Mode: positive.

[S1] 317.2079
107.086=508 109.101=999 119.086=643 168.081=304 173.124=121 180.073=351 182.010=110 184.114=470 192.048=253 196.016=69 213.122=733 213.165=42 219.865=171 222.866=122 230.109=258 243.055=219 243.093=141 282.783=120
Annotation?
Ion formula C18H30NaO3+; adduct and structure open. Another ion of the same compound would help confirm this. Much of the strong signal is not assigned to this ion. Elutes at 1033 s.

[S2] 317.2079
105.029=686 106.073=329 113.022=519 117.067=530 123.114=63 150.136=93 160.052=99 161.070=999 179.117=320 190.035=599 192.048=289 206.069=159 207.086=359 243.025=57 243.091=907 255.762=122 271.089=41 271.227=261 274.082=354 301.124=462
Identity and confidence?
Ion formula C18H30NaO3+; adduct and structure open. Another ion of the same compound would help confirm this. Much of the strong signal is not assigned to this ion. Elutes at 1038 s.

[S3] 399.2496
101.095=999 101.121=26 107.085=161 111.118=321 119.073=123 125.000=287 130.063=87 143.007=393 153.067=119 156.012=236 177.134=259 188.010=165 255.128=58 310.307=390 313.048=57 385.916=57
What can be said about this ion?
Likely Tri(butoxyethyl)phosphate, CCCCOCCOP(=O)(OCCOCCCC)OCCOCCCC (C18H39O7P, [M+H]+). Elutes at 1040 s.

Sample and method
Source given for the study: Environmental
Acquired on: Agilent 6545 LC/Q-TOF
Treatment: CortisoneAcetate
Medium: GAM medium
Project: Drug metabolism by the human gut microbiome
